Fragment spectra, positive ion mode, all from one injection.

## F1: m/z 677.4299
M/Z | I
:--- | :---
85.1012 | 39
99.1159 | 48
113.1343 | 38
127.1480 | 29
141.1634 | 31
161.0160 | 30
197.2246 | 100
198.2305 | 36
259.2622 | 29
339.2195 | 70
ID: Possibly a dimer of the ion at 339.2195. By mass alone: 141.1634 C10H21+, 127.1480 C9H19+, 99.1159 C7H15+, 85.1012 C6H13+. Elutes at 6.5 min.

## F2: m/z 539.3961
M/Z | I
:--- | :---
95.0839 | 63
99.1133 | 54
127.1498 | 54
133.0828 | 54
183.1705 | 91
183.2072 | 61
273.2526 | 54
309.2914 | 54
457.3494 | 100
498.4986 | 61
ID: No confident match or formula. Elutes at 6.5 min.

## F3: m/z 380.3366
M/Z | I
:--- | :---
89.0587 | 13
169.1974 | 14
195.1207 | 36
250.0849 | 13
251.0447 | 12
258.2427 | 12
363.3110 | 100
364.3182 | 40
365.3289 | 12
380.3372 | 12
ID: Best ion formula, uncertain: C20H46NO5+. A better scan would help confirm this. Elutes at 5.9 min.

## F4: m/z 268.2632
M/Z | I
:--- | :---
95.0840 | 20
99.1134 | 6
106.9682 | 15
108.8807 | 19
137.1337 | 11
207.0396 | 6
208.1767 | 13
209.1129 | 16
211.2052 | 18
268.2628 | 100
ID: Best ion formula, uncertain: C17H34NO+. Elutes at 6.5 min.

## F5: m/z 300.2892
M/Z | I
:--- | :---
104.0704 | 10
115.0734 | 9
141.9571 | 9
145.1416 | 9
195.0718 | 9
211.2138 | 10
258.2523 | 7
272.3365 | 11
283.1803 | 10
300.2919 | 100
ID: Best ion formula, uncertain: C18H38NO2+. A better scan would help confirm this. Elutes at 6.6 min.

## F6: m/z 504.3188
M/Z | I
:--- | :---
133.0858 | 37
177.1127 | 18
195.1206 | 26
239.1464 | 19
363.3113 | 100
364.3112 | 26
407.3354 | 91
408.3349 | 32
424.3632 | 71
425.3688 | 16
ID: Best ion formula, uncertain: C22H50NO9S+. A better scan would help confirm this. Elutes at 6.0 min.
Annotated peaks: 408.3349: C21H46NO6+ (CH4O3S lost); 407.3354: C22H47O6+ (H3NO3S lost); 363.3113: C20H43O5+; 239.1464: C14H23OS+; 195.1206: C12H19S+; 177.1127: C8H17O4+; 133.0858: C6H13O3+

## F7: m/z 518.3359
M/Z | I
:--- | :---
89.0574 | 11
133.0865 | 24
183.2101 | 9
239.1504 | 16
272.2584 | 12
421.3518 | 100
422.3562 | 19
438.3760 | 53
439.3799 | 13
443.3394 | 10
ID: Best ion formula, uncertain: C26H48NO9+. This spectrum alone may not be enough to confirm it. Much of the strong signal is not assigned to this ion. Elutes at 6.6 min.

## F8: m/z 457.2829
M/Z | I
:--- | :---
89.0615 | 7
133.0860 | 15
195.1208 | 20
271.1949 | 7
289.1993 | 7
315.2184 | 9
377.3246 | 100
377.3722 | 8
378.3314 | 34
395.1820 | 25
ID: [M+H]+ of C21H44O8S; probably CCCCCCCCCCCCCOCCOCCOCCOCCOS(=O)(=O)O or a near isomer. Elutes at 6.4 min.
Candidates for C21H44O8S [M+H]+, with the chance of each: CCCCCCCCCCCCCOCCOCCOCCOCCOS(=O)(=O)O, p=0.73; none of these, p=0.27
Annotated peaks: 377.3246: C21H45O5+ (SO3 lost); 289.1993: C15H29O5+; 133.0860: C6H13O3+

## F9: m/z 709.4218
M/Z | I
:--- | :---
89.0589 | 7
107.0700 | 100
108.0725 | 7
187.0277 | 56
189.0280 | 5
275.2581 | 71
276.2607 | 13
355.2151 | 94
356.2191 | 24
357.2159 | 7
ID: Best ion formula, uncertain: C32H69O12S2+. Class: Organic sulfuric acids and derivatives. Elutes at 5.7 min.
Annotated peaks: 275.2581: C16H35O3+; 187.0277: C4H11O6S+; 107.0700: C4H11O3+; 89.0589: C4H9O2+

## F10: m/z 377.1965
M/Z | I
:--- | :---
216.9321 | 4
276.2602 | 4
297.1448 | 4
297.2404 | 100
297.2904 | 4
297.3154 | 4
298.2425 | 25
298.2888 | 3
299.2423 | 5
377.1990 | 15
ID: [M+Na]+ of C16H34O6S; a weak lead is 2-(2-dodecoxyethoxy)ethyl hydrogen sulfate, CCCCCCCCCCCCOCCOCCOS(=O)(=O)O or something close to it. Class: Organic sulfuric acids and derivatives. This ion alone may not settle the call. Elutes at 5.8 min.
Annotated peaks: 377.1990: C16H34NaO6S+ (precursor); 297.2404: C16H34NaO3+ (SO3 lost)

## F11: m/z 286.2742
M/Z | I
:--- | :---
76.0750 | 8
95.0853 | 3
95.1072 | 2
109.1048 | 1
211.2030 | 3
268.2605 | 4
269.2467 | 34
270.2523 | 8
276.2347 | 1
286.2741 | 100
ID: Ion C17H36NO2+, likely [M+H]+ of C17H35NO2; structure open. Elutes at 6.0 min.
Candidates for C17H35NO2 [M+H]+, with the chance of each: Pentadecanoyl Ethanolamide, CCCCCCCCCCCCCCC(=O)NCCO, p=0.13; none of these, p=0.87
Annotated peaks: 286.2741: C17H36NO2+ (precursor); 269.2467: C17H33O2+ (NH3 lost); 95.0853: C7H11+; 76.0750: C3H10NO+

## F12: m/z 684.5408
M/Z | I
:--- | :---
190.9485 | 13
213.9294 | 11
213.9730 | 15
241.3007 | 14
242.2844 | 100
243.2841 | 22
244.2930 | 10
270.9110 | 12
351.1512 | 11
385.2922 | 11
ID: Tentative formulas, best first: C39H74NO8+, score 0.10. Elutes at 6.0 min.

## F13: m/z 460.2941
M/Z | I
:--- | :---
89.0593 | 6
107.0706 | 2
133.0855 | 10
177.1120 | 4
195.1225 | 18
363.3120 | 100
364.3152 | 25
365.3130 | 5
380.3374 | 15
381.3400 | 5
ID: [M+NH4]+ of C20H42O8S; a weak lead is CCCCCCCCCCCCOCCOCCOCCOCCOS(=O)(=O)O or something close to it. Class: Organic sulfuric acids and derivatives. Elutes at 5.9 min.
Candidates for C20H42O8S [M+NH4]+, with the chance of each: CCCCCCCCCCCCOCCOCCOCCOCCOS(=O)(=O)O, p=0.65; none of these, p=0.35
Annotated peaks: 363.3120: C20H43O5+ (H3NO3S lost); 195.1225: C8H19O5+; 133.0855: C6H13O3+; 89.0593: C4H9O2+

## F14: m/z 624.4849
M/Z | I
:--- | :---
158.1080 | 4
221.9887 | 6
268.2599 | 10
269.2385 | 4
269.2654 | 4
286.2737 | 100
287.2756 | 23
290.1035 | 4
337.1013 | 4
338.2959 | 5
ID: Best ion formula, uncertain: C36H66NO7+. Elutes at 6.5 min.
Annotated peaks: 286.2737: C17H36NO2+

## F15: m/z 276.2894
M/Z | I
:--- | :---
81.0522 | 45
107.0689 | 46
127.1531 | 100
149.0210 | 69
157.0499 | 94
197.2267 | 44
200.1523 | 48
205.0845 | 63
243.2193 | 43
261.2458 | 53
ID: No annotation. Elutes at 6.5 min.

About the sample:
Source given for the study: Homo sapiens
MS platform: maXis
Material: personal beauty product
Method: UPLC-Q-TOF maXis positive mode
Study: Personal Beauty products used during T0 and T7-T9
Accession: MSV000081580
